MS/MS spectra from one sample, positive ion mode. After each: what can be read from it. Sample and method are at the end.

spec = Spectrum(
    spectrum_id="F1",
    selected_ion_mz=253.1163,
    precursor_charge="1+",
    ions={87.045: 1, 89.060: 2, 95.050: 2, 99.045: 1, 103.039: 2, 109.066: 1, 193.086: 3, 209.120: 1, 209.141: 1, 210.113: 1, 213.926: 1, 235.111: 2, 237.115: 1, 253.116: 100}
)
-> Fragments with one fitting formula: 103.039 C4H7O3+, 95.050 C6H7O+, 89.060 C4H9O2+. Retention time: 1.5 min.

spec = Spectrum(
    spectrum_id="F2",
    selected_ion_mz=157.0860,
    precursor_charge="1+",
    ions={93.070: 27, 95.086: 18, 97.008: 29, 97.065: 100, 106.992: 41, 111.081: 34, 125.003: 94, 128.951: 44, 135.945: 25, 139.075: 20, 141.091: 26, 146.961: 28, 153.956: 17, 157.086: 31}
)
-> Best ion formula, uncertain: C8H13O3+. This scan alone may not settle the call. Some main peaks are unassigned, so the spectrum may be mixed. Retention time: 1.5 min.

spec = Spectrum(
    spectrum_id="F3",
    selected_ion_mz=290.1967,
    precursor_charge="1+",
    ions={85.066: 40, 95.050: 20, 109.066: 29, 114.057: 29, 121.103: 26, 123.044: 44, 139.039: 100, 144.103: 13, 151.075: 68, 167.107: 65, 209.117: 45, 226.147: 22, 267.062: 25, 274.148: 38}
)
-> No annotation. Retention time: 1.5 min.

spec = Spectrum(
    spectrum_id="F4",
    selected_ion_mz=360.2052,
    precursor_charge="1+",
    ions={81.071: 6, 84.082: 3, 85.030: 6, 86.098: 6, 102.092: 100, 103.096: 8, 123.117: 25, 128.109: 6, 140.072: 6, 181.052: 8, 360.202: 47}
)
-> Fragments with one fitting formula: 123.117 C9H15+, 102.092 C5H12NO+. Retention time: 1.5 min.

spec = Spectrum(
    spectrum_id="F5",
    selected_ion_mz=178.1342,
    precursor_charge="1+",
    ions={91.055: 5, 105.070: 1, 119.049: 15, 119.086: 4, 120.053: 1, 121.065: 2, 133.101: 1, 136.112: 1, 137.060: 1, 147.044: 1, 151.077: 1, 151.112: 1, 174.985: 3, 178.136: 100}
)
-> Fragments with one fitting formula: 151.112 C10H15O+, 136.112 C9H14N+, 133.101 C10H13+, 121.065 C8H9O+, 119.086 C9H11+, 105.070 C8H9+, 91.055 C7H7+. Retention time: 1.5 min.

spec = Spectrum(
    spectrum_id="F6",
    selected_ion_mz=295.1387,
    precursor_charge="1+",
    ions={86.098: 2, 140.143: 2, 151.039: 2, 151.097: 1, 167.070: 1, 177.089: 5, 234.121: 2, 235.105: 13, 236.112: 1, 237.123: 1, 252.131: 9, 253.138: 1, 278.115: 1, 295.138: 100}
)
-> Best ion formula, uncertain: C11H20N4NaO4+. (p = 0.51). Retention time: 1.5 min.
Peaks:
295.138 precursor
252.131 C10H19N3NaO3+ loss of HNCO
235.105 C10H16N2NaO3+ loss of CH4N2O
234.121 C10H17N3NaO2+ loss of CH3NO2
177.089 C9H14NaO2+
167.070 C9H11O3+
151.039 C8H7O3+
140.143 C9H18N+

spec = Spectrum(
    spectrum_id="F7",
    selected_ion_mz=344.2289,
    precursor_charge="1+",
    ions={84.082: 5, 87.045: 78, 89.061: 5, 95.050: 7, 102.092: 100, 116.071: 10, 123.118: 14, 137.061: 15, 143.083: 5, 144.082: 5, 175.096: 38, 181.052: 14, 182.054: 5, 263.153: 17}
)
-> Best ion formula, uncertain: C14H34NO8+. This scan alone may not settle the call. (p = 0.78). Retention time: 1.5 min.
Peaks:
175.096 C8H15O4+
95.050 C6H7O+
89.061 C4H9O2+
87.045 C4H7O2+

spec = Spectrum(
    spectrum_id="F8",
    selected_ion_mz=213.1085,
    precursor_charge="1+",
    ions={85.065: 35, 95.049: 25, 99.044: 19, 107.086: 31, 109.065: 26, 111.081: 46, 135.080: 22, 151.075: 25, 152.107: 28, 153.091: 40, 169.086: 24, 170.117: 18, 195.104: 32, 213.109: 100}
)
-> Fragments with one fitting formula: 85.065 C5H9O+. Retention time: 1.5 min.

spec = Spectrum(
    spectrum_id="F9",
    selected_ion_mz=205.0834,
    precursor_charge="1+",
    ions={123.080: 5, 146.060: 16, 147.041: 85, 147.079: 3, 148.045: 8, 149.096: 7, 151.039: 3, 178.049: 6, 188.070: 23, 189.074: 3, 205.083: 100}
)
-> Best ion formula, uncertain: C10H14NaO3+. (p = 0.87). Retention time: 1.5 min.
Peaks:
205.083 precursor
147.041 C7H8NaO2+ loss of C3H6O

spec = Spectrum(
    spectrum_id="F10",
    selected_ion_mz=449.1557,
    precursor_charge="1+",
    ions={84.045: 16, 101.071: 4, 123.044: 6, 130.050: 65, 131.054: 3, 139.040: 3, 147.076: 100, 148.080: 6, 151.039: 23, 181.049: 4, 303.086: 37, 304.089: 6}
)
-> Likely formula C21H24N2O9 ([M+H]+, ion C21H25N2O9+). (p = 0.88). Retention time: 1.6 min.
Ranked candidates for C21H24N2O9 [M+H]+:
NC(=O)CCC(NCc1c(O)cc(O)c2c1OC(c1ccc(O)c(O)c1)C(O)C2)C(=O)O (in silico) 15%
something else 85%
Peaks:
303.086 C16H15O6+
151.039 C8H7O3+
147.076 C5H11N2O3+
130.050 C5H8NO3+
123.044 C7H7O2+
84.045 C4H6NO+

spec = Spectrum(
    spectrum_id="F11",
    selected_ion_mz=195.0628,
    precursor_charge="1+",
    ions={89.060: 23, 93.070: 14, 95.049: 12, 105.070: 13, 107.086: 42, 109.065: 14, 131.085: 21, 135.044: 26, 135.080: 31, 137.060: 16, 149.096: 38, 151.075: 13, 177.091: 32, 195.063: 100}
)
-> Best ion formula, uncertain: C8H12NaO4+. Retention time: 1.6 min.

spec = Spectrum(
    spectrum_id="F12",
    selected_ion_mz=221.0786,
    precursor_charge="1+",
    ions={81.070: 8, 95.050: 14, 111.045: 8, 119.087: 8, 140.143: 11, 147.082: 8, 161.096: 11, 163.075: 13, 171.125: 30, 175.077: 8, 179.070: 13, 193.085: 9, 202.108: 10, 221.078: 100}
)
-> Best ion formula, uncertain: C10H14NaO4+. This scan alone may not settle the call. Retention time: 1.6 min.

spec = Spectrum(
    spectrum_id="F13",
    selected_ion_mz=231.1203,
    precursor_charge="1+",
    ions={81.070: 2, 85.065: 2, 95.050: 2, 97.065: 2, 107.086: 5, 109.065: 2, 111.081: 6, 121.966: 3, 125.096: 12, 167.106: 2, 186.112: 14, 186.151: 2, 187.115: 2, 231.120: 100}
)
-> The ion is C9H20NaO5+. Another ion of the same compound would help confirm this. Retention time: 1.6 min.

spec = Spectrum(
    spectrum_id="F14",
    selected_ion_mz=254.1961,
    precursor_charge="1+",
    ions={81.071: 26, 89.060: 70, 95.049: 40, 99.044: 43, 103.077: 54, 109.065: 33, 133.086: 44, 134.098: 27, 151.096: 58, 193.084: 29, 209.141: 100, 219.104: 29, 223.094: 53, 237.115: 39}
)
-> Best ion formula, uncertain: C11H28NO5+. Retention time: 1.6 min.

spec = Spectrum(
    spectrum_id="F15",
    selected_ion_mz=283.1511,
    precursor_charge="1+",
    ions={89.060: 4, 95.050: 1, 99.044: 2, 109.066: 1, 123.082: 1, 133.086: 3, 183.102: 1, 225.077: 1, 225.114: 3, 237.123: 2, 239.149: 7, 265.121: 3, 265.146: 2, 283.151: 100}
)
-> Best ion formula, uncertain: C13H24NaO5+. This scan alone may not settle the call. Retention time: 1.6 min.

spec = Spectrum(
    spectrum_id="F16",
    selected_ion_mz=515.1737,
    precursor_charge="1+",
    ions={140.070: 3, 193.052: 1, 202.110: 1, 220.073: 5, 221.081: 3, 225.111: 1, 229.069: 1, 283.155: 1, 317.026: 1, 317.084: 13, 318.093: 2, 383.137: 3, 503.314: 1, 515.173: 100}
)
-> Best ion formula, uncertain: C21H32NaO13+. This scan alone may not settle the call. (p = 0.81). Retention time: 1.6 min.
Ranked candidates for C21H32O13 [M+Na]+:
COc1cc(COC2OC(COC3OCC(O)(CO)C3O)C(O)C(O)C2O)cc(OC)c1OC 20%
something else 80%
Peaks:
515.173 precursor
317.084 C11H18NaO9+
283.155 C15H23O5+
229.069 C8H14NaO6+
221.081 C12H13O4+
220.073 C12H12O4+•

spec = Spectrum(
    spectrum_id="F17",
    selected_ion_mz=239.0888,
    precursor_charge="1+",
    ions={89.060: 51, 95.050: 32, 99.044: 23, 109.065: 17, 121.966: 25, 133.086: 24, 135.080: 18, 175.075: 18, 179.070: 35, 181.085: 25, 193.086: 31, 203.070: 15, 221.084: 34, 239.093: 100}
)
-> Best ion formula, uncertain: C12H15O5+. (p = 0.85). Retention time: 1.6 min.
Peaks:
239.093 precursor
203.070 C12H11O3+ loss of 2 H2O
193.086 C11H13O3+ loss of CH2O2
181.085 C10H13O3+ loss of C2H2O2
179.070 C10H11O3+ loss of C2H4O2
175.075 C11H11O2+ loss of CH2O2 + H2O
109.065 C7H9O+
99.044 C5H7O2+
95.050 C6H7O+
89.060 C4H9O2+

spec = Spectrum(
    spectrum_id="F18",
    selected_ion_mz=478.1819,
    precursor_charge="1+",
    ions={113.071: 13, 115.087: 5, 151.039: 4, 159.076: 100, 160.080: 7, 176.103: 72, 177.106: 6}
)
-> Formula candidates: C22H28N3O9+ 0.51; C23H32N3O4S2+ 0.35. The first would be C22H27N3O9 as [M+H]+. Assuming C22H28N3O9+: fragment formulas: 176.103 C6H14N3O3+, 159.076 C6H11N2O3+, 151.039 C8H7O3+, 115.087 C5H11N2O+, 113.071 C5H9N2O+. Retention time: 1.6 min.

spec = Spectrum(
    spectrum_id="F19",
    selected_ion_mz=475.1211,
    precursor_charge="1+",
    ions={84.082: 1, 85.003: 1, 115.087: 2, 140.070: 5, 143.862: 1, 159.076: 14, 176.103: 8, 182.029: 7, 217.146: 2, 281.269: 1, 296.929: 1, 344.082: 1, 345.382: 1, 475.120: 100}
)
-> The ion is C21H24NaO11+. Another ion of the same compound would help confirm this. Retention time: 1.7 min.

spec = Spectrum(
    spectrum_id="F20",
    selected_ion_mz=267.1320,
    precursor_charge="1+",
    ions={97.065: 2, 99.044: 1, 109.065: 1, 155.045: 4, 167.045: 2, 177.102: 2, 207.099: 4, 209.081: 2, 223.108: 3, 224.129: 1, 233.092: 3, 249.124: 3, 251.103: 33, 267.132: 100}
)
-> Fragments with one fitting formula: 155.045 C6H7N2O3+, 97.065 C6H9O+. Retention time: 1.7 min.

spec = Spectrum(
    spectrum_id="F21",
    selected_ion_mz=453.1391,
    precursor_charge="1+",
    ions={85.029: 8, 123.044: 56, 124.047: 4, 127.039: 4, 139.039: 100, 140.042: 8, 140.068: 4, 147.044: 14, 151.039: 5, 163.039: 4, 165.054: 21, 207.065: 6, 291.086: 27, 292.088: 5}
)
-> [M+H]+ of C21H24O11; a weak lead is Catechin 7-O-glucopyranoside, OCC1OC(Oc2cc(O)c3c(c2)OC(c2ccc(O)c(O)c2)C(O)C3)C(O)C(O)C1O or something close to it. Class: Flavonoids. (p = 0.50). Retention time: 1.7 min.
Ranked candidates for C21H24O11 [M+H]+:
Catechin 7-O-glucopyranoside, OCC1OC(Oc2cc(O)c3c(c2)OC(c2ccc(O)c(O)c2)C(O)C3)C(O)C(O)C1O 50%
Catechin-5-O-glucoside, OCC1OC(Oc2cc(O)cc3c2CC(O)C(c2ccc(O)c(O)c2)O3)C(O)C(O)C1O 17%
Catechin 4'-O-glucopyranoside, OCC1OC(Oc2ccc(C3Oc4cc(O)cc(O)c4CC3O)cc2O)C(O)C(O)C1O 7%
Catechin 3'-glucoside, OCC1OC(Oc2cc(C3Oc4cc(O)cc(O)c4CC3O)ccc2O)C(O)C(O)C1O 5%
something else 21%
Peaks:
291.086 C15H15O6+
207.065 C11H11O4+
165.054 C9H9O3+
151.039 C8H7O3+
147.044 C9H7O2+
139.039 C7H7O3+
123.044 C7H7O2+
85.029 C4H5O2+

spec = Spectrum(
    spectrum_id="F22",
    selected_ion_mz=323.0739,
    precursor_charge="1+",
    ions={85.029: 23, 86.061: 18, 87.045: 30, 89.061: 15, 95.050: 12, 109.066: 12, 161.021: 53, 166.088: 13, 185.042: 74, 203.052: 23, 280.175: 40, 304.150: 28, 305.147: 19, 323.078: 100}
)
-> Mass differences fit C6H10O5 to 161.021. Fragments with one fitting formula: 87.045 C4H7O2+, 85.029 C4H5O2+. Retention time: 1.7 min.

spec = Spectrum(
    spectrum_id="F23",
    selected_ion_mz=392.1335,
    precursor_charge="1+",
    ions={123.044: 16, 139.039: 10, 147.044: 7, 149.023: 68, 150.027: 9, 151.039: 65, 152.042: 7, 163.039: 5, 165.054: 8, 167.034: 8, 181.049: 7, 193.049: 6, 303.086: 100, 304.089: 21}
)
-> Likely formula C19H18O8 ([M+NH4]+, ion C19H22NO8+). (p = 0.89). Retention time: 1.7 min.
Peaks:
303.086 C16H15O6+ loss of C3H7NO2
193.049 C10H9O4+
181.049 C9H9O4+
167.034 C8H7O4+
165.054 C9H9O3+
163.039 C9H7O3+
151.039 C8H7O3+
149.023 C8H5O3+
147.044 C9H7O2+
139.039 C7H7O3+
123.044 C7H7O2+

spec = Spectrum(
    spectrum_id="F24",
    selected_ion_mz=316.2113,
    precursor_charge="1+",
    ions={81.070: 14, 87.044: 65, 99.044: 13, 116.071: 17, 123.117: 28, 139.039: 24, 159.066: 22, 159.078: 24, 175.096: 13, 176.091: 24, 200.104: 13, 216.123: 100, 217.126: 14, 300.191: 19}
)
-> Formula candidates: C16H30NO5+ 0.70. The first would be C16H29NO5 as [M+H]+. Assuming C16H30NO5+: peaks explained: 216.123 C10H18NO4+, 176.091 C7H14NO4+, 175.096 C8H15O4+, 139.039 C7H7O3+, 123.117 C9H15+, 116.071 C5H10NO2+, 99.044 C5H7O2+, 87.044 C4H7O2+, 81.070 C6H9+. Retention time: 1.7 min.

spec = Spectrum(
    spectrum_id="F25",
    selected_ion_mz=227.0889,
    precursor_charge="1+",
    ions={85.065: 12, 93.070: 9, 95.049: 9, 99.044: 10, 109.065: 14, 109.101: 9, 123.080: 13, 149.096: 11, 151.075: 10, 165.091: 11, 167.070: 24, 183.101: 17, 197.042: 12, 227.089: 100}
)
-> Fragments with one fitting formula: 99.044 C5H7O2+, 85.065 C5H9O+. Retention time: 1.7 min.

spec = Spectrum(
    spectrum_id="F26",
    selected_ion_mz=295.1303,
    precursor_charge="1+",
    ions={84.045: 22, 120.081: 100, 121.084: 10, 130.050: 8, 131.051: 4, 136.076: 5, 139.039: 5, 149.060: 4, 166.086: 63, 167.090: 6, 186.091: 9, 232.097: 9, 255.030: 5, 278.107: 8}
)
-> Fragments with one fitting formula: 130.050 C5H8NO3+, 120.081 C8H10N+, 84.045 C4H6NO+. Retention time: 1.7 min.

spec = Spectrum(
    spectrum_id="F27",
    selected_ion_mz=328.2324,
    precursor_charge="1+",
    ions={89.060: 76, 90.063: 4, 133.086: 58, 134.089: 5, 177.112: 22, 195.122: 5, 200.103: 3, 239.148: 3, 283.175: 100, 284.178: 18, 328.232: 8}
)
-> [M+NH4]+ of C14H30O7; best candidate, uncertain: CCOCCOCCOCCOCCOCCOCCO. (p = 0.62). Retention time: 1.7 min.
Ranked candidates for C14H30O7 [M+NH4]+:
CCOCCOCCOCCOCCOCCOCCO 62%
something else 38%
Peaks:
328.232 precursor
283.175 C12H27O7+ loss of C2H7N
195.122 C8H19O5+
177.112 C8H17O4+
133.086 C6H13O3+
89.060 C4H9O2+

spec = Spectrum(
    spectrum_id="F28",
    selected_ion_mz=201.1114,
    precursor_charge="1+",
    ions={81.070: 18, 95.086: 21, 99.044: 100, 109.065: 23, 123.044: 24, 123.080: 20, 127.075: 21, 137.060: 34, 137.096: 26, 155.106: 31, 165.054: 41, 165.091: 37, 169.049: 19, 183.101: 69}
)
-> Likely formula C10H16O4 ([M+H]+, ion C10H17O4+). (p = 0.88). Retention time: 1.8 min.
Ranked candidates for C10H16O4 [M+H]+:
6,9-dioxo-decanoic acid, CC(=O)CCC(=O)CCCCC(=O)O 31%
something else 69%
Peaks:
183.101 C10H15O3+ loss of H2O
165.091 C10H13O2+ loss of 2 H2O
155.106 C9H15O2+ loss of CH2O2
137.096 C9H13O+ loss of CH2O2 + H2O
137.060 C8H9O2+ loss of C2H8O2
127.075 C7H11O2+ loss of C3H6O2
123.044 C7H7O2+ loss of C3H10O2
109.065 C7H9O+ loss of C3H8O3
99.044 C5H7O2+
95.086 C7H11+
81.070 C6H9+

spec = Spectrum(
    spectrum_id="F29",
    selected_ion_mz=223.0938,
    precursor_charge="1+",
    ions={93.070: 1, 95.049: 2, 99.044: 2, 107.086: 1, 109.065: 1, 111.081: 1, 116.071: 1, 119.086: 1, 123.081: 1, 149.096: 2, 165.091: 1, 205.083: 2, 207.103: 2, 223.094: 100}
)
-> Likely formula C10H16O4 ([M+Na]+, ion C10H16NaO4+). Retention time: 1.8 min.

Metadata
MS platform: Orbitrap (Q-Exactive)
Study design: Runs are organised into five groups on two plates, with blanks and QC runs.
Sample metadata: run type: blank
